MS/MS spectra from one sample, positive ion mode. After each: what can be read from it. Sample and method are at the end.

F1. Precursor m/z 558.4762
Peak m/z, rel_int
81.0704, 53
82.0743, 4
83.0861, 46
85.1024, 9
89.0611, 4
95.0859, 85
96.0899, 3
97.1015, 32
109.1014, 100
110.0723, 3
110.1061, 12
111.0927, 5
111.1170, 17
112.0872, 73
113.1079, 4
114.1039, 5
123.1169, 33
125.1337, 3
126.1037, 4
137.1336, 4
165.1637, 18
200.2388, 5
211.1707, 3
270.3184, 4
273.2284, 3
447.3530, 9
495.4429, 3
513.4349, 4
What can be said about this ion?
Low-mass fragments fit 165.1637 C12H21+, 112.0872 C5H10N3+, 111.1170 C8H15+, 109.1014 C8H13+, 97.1015 C7H13+, 95.0859 C7H11+, 83.0861 C6H11+, 81.0704 C6H9+. Elutes at 10.2 min.

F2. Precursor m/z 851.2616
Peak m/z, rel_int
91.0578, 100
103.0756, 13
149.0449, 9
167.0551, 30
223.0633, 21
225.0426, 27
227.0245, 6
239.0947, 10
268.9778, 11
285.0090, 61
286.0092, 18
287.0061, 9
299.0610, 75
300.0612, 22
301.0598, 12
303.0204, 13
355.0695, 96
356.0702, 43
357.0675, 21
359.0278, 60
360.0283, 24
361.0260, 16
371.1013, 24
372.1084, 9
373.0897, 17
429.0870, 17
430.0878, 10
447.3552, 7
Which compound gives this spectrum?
Reads as siloxane background ion. Elutes at 10.1 min.

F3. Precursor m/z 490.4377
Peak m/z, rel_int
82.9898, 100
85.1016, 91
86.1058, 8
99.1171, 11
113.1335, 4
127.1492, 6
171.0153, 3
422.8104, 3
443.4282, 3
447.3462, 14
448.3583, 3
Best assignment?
Ranked ion formulas (unconfirmed): C28H61NO3P+, score 0.20. Low-mass fragments fit 99.1171 C7H15+, 85.1016 C6H13+. Elutes at 10.3 min.

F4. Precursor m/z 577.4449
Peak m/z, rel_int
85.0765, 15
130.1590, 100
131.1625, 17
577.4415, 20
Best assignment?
Low-mass fragments fit 130.1590 C8H20N+, 85.0765 C4H9N2+. Elutes at 10.2 min.

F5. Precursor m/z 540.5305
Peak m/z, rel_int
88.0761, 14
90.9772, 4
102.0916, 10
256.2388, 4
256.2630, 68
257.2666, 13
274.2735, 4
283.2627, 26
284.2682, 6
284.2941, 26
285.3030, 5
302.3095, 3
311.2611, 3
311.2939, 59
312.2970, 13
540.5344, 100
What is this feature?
Low-mass fragments fit 102.0916 C5H12NO+, 88.0761 C4H10NO+. Elutes at 10.8 min.

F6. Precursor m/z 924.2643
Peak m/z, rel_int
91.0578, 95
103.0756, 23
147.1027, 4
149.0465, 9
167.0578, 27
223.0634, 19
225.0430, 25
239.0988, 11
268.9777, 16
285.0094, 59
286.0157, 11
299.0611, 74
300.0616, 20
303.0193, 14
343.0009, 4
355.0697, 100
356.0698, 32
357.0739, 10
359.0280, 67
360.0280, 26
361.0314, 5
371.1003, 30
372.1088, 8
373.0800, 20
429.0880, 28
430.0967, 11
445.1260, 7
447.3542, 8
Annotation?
Reads as siloxane background ion. Elutes at 10.6 min.

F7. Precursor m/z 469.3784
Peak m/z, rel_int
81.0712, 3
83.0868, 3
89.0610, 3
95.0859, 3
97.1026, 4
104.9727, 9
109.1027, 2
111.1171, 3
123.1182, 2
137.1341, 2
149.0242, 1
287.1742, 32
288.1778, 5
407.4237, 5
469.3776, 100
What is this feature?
Low-mass fragments fit 111.1171 C8H15+, 95.0859 C7H11+. Elutes at 10.3 min.

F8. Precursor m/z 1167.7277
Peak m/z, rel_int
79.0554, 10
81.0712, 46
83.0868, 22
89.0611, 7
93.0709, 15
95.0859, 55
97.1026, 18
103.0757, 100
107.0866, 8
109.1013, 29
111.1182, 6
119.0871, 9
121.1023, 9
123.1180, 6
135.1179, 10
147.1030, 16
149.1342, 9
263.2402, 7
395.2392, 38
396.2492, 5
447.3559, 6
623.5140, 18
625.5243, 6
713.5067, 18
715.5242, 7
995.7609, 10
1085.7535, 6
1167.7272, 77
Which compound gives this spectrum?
Low-mass fragments fit 109.1013 C8H13+, 103.0757 C5H11O2+, 95.0859 C7H11+. Elutes at 10.7 min.

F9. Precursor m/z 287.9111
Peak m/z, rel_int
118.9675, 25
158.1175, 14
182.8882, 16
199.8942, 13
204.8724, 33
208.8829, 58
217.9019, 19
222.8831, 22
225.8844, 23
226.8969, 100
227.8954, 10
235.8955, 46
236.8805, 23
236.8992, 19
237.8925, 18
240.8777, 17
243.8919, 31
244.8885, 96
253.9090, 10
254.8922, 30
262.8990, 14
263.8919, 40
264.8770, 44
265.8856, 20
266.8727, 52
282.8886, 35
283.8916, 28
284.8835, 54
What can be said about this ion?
Reads as inorganic or metal-containing ion. Elutes at 11.0 min.

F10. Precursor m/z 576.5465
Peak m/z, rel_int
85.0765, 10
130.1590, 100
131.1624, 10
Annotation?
Ranked ion formulas (unconfirmed): C36H70N3O2+, score 0.15. Low-mass fragments fit 130.1590 C8H20N+, 85.0765 C4H9N2+. Elutes at 10.2 min.

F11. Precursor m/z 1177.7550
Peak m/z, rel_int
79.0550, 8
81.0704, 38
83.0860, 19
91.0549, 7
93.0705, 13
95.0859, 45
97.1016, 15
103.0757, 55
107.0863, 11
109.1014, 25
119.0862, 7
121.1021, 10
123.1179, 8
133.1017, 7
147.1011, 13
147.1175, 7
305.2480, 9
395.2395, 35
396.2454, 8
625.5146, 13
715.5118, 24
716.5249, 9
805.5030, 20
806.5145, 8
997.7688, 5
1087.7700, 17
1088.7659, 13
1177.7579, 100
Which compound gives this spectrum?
Low-mass fragments fit 147.1175 C11H15+, 133.1017 C10H13+, 119.0862 C9H11+, 109.1014 C8H13+, 107.0863 C8H11+, 103.0757 C5H11O2+, 97.1016 C7H13+, 95.0859 C7H11+, 93.0705 C7H9+, 91.0549 C7H7+, 83.0860 C6H11+, 81.0704 C6H9+, 79.0550 C6H7+. Elutes at 10.1 min.

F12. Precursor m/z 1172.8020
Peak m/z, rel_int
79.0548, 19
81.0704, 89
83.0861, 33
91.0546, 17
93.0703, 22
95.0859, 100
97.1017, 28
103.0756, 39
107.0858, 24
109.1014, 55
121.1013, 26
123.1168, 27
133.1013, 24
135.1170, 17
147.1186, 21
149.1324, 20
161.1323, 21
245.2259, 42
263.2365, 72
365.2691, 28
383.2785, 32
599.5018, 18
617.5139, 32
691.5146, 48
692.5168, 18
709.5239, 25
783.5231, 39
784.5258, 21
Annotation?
Low-mass fragments fit 161.1323 C12H17+, 149.1324 C11H17+, 135.1170 C10H15+, 133.1013 C10H13+, 121.1013 C9H13+, 109.1014 C8H13+, 107.0858 C8H11+, 103.0756 C5H11O2+, 97.1017 C7H13+, 95.0859 C7H11+, 93.0703 C7H9+, 91.0546 C7H7+, 83.0861 C6H11+, 81.0704 C6H9+, 79.0548 C6H7+. Often a marker: 91.0546 (benzyl or tropylium); isomers are possible. Elutes at 10.2 min.

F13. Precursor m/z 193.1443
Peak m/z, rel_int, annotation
83.0608, 28, C4H7N2+
85.0765, 30, C4H9N2+
95.0607, 29, C5H7N2+ (C5H10N2 lost)
97.0763, 34, C5H9N2+ (C5H8N2 lost)
98.0717, 21, C4H8N3+ (C6H9N lost)
108.0558, 17, C5H6N3+ (C5H11N lost)
109.0762, 45, C6H9N2+ (C4H8N2 lost)
110.0716, 77, C5H8N3+ (C5H9N lost)
111.0801, 23, 
111.0918, 65, C6H11N2+ (C4H6N2 lost)
112.0872, 66, C5H10N3+ (C5H7N lost)
122.0713, 21, C6H8N3+ (C4H9N lost)
124.0870, 34, C6H10N3+ (C4H7N lost)
125.0835, 25, 
134.0712, 27, C7H8N3+ (C3H9N lost)
135.0932, 21, 
136.0868, 100, C7H10N3+ (C3H7N lost)
138.1021, 20, C7H12N3+ (C3H5N lost)
148.0868, 18, C8H10N3+ (C2H7N lost)
149.0839, 43, 
150.1022, 45, C8H12N3+ (C2H5N lost)
151.0995, 70, 
152.1201, 37, 
153.1131, 42, C7H13N4+ (C3H4 lost)
175.1001, 22, 
176.1205, 19, 
177.1131, 65, 
193.1472, 43, precursor
What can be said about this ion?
Ion formula probably C10H17N4+. This scan alone may not settle the call. Elutes at 10.4 min.

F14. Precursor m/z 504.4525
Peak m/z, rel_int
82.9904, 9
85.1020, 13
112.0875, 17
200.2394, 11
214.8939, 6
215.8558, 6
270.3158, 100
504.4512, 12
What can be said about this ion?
Ranked ion formulas (unconfirmed): C31H58N3O2+, score 0.44. Low-mass fragments fit 85.1020 C6H13+. Elutes at 10.4 min.

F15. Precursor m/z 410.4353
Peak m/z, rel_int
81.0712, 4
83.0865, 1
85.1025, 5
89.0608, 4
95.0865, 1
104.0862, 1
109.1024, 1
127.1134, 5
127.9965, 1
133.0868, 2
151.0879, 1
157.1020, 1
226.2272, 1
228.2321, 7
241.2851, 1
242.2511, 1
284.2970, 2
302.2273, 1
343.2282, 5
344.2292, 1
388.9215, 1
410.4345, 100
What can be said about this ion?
Ion C27H56NO+, likely [M+H]+ of C27H55NO; structure open. Elutes at 10.5 min.

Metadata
Instrument: Q Exactive
Study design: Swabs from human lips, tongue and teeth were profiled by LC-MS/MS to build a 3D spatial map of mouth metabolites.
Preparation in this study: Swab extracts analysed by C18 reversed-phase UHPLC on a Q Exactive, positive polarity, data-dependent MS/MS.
Run type: standard
Method: C18 RP-UHPLC, Q Exactive, positive mode
Data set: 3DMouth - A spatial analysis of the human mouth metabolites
Keywords: Human, Swab, Mouth, Teeth
